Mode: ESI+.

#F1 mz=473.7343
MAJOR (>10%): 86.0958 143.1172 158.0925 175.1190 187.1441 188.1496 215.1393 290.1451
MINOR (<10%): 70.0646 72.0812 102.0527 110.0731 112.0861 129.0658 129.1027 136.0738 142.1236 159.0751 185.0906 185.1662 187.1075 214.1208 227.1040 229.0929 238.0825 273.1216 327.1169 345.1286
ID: Fragments with one fitting formula: 86.0958 C5H12N+, 70.0646 C4H8N+. RT = 2.7 min

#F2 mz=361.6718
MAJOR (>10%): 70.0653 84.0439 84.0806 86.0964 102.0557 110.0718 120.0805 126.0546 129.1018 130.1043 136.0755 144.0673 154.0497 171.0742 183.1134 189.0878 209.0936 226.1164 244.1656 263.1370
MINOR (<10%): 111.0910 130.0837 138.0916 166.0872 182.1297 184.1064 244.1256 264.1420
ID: Fragments with one fitting formula: 154.0497 C7H8NO3+, 138.0916 C8H12NO+, 136.0755 C8H10NO+, 120.0805 C8H10N+, 111.0910 C6H11N2+, 86.0964 C5H12N+, 84.0806 C5H10N+, 84.0439 C4H6NO+, 70.0653 C4H8N+. Often a marker: 120.0805 (phenylalanine immonium), 86.0964 (leucine or isoleucine immonium), 84.0806 (lysine or pipecolate immonium); isomers are possible. RT = 3.0 min

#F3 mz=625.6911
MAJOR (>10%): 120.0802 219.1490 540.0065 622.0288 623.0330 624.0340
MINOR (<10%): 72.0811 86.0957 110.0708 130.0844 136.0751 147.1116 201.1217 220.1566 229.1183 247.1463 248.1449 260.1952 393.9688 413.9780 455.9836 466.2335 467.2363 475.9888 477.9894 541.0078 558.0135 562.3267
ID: Fragments with one fitting formula: 120.0802 C8H10N+, 110.0708 C5H8N3+, 86.0957 C5H12N+, 72.0811 C4H10N+. Often a marker: 120.0802 (phenylalanine immonium); isomers are possible. RT = 4.5 min

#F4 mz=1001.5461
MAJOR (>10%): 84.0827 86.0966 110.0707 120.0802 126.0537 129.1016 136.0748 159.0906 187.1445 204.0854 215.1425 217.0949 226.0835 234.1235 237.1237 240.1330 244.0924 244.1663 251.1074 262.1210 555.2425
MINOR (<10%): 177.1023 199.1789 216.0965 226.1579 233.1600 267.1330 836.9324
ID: Fragments with one fitting formula: 120.0802 C8H10N+, 110.0707 C5H8N3+, 86.0966 C5H12N+. Often a marker: 120.0802 (phenylalanine immonium), 110.0707 (histidine immonium), 86.0966 (leucine or isoleucine immonium); isomers are possible. RT = 4.6 min

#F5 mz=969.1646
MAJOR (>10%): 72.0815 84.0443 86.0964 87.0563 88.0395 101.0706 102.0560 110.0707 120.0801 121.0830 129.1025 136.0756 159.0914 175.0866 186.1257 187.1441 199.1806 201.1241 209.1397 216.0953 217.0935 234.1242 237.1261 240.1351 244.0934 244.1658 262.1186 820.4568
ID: Fragments with one fitting formula: 159.0914 C10H11N2+, 136.0756 C8H10NO+, 129.1025 C6H13N2O+, 120.0801 C8H10N+, 110.0707 C5H8N3+, 101.0706 C4H9N2O+, 88.0395 C3H6NO2+, 86.0964 C5H12N+, 84.0443 C4H6NO+. Often a marker: 159.0914 (tryptophan immonium), 136.0756 (tyrosine immonium), 120.0801 (phenylalanine immonium); isomers are possible. RT = 4.6 min

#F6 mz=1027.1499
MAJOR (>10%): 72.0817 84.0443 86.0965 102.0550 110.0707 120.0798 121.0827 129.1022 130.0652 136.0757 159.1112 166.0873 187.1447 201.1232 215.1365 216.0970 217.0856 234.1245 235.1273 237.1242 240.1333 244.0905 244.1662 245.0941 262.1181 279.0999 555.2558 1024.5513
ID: Fragments with one fitting formula: 136.0757 C8H10NO+, 130.0652 C9H8N+, 129.1022 C6H13N2O+, 110.0707 C5H8N3+, 102.0550 C4H8NO2+, 86.0965 C5H12N+, 84.0443 C4H6NO+. Often a marker: 136.0757 (tyrosine immonium), 110.0707 (histidine immonium), 86.0965 (leucine or isoleucine immonium); isomers are possible. RT = 4.6 min

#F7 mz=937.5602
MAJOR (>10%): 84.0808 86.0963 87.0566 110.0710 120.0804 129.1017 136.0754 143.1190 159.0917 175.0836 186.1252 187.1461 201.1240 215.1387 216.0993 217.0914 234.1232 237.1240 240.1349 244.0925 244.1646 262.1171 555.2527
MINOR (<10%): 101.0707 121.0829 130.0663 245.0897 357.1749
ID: Fragments with one fitting formula: 159.0917 C10H11N2+, 136.0754 C8H10NO+, 120.0804 C8H10N+, 110.0710 C5H8N3+, 101.0707 C4H9N2O+, 86.0963 C5H12N+, 84.0808 C5H10N+. Often a marker: 159.0917 (tryptophan immonium), 136.0754 (tyrosine immonium), 120.0804 (phenylalanine immonium); isomers are possible. RT = 4.7 min

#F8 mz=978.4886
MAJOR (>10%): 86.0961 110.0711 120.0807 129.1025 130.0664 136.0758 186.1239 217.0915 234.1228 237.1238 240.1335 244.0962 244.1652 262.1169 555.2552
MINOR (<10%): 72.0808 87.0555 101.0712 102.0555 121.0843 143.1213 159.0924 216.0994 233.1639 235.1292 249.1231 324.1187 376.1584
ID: Fragments with one fitting formula: 136.0758 C8H10NO+, 129.1025 C6H13N2O+, 120.0807 C8H10N+, 110.0711 C5H8N3+, 102.0555 C4H8NO2+, 101.0712 C4H9N2O+, 87.0555 C3H7N2O+, 86.0961 C5H12N+, 72.0808 C4H10N+. Often a marker: 136.0758 (tyrosine immonium), 120.0807 (phenylalanine immonium), 110.0711 (histidine immonium); isomers are possible. RT = 4.7 min

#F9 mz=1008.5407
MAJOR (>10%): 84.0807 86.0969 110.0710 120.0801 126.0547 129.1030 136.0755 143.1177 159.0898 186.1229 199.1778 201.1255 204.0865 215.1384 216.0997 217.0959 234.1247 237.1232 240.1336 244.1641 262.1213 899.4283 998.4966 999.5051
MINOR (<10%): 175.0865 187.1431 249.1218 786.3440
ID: Fragments with one fitting formula: 143.1177 C7H15N2O+, 136.0755 C8H10NO+, 126.0547 C6H8NO2+, 120.0801 C8H10N+, 110.0710 C5H8N3+, 86.0969 C5H12N+, 84.0807 C5H10N+. Often a marker: 136.0755 (tyrosine immonium), 120.0801 (phenylalanine immonium), 110.0710 (histidine immonium); isomers are possible. RT = 4.7 min

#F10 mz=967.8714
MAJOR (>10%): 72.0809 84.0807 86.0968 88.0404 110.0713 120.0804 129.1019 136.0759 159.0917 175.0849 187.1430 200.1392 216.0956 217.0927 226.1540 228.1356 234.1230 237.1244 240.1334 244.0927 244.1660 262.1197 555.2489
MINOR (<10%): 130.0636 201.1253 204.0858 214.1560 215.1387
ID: Fragments with one fitting formula: 159.0917 C10H11N2+, 136.0759 C8H10NO+, 120.0804 C8H10N+, 110.0713 C5H8N3+, 86.0968 C5H12N+, 84.0807 C5H10N+, 72.0809 C4H10N+. Often a marker: 159.0917 (tryptophan immonium), 136.0759 (tyrosine immonium), 120.0804 (phenylalanine immonium); isomers are possible. RT = 4.7 min

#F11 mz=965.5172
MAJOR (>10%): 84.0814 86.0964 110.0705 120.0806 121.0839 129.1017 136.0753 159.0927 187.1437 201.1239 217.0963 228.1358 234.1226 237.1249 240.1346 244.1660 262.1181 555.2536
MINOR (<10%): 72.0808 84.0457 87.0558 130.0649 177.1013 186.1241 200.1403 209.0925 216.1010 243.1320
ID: Fragments with one fitting formula: 130.0649 C9H8N+, 120.0806 C8H10N+, 110.0705 C5H8N3+, 87.0558 C3H7N2O+, 86.0964 C5H12N+, 84.0814 C5H10N+, 72.0808 C4H10N+. Often a marker: 120.0806 (phenylalanine immonium), 110.0705 (histidine immonium), 86.0964 (leucine or isoleucine immonium); isomers are possible. RT = 4.7 min

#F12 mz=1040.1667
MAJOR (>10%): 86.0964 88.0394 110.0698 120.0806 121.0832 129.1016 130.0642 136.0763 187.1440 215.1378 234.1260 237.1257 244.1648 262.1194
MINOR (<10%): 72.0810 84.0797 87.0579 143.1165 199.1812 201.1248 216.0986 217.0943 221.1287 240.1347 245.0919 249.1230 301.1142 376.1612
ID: Fragments with one fitting formula: 120.0806 C8H10N+, 88.0394 C3H6NO2+, 86.0964 C5H12N+, 72.0810 C4H10N+. Often a marker: 120.0806 (phenylalanine immonium), 86.0964 (leucine or isoleucine immonium); isomers are possible. RT = 4.7 min

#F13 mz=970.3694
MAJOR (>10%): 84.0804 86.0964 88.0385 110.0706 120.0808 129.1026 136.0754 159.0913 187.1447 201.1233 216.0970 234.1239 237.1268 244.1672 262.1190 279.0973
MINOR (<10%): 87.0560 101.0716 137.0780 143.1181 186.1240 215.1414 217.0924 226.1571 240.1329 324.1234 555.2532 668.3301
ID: Fragments with one fitting formula: 159.0913 C10H11N2+, 143.1181 C7H15N2O+, 136.0754 C8H10NO+, 129.1026 C6H13N2O+, 120.0808 C8H10N+, 110.0706 C5H8N3+, 88.0385 C3H6NO2+, 86.0964 C5H12N+, 84.0804 C5H10N+. Often a marker: 159.0913 (tryptophan immonium), 136.0754 (tyrosine immonium), 120.0808 (phenylalanine immonium); isomers are possible. RT = 4.7 min

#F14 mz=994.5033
MAJOR (>10%): 84.0816 [C5H10N+] 86.0969 [C5H12N+] 87.0539 88.0388 [C3H6NO2+] 110.0710 [C5H8N3+] 120.0808 [C8H10N+] 129.1024 [C6H13N2O+] 130.0634 136.0756 [C8H10NO+] 159.0925 [C10H11N2+] 186.1252 187.1450 209.0896 215.1392 [C10H19N2O3+] 216.0983 234.1229 [C12H16N3O2+] 237.1244 244.1669 262.1198 [C15H18O4+•] 376.1599
MINOR (<10%): 84.0449 [C4H6NO+] 102.0543 [C4H8NO2+] 214.1200 217.0959 221.1286 [C12H17N2O2+] 240.1327 244.0927 [C9H14N3O5+] 279.1006
ID: Tentative composition C52H68N9O11+. (p = 0.52). RT = 4.8 min

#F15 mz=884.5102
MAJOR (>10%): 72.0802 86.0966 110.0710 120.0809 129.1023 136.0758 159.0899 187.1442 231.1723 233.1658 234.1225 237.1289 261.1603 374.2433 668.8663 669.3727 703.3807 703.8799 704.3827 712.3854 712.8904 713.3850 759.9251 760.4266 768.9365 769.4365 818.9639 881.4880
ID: Fragments with one fitting formula: 136.0758 C8H10NO+, 129.1023 C6H13N2O+, 120.0809 C8H10N+, 110.0710 C5H8N3+, 86.0966 C5H12N+, 72.0802 C4H10N+. Often a marker: 136.0758 (tyrosine immonium), 120.0809 (phenylalanine immonium), 110.0710 (histidine immonium); isomers are possible. RT = 4.8 min

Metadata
Species: Mus musculus
MS platform: maXis
Preparation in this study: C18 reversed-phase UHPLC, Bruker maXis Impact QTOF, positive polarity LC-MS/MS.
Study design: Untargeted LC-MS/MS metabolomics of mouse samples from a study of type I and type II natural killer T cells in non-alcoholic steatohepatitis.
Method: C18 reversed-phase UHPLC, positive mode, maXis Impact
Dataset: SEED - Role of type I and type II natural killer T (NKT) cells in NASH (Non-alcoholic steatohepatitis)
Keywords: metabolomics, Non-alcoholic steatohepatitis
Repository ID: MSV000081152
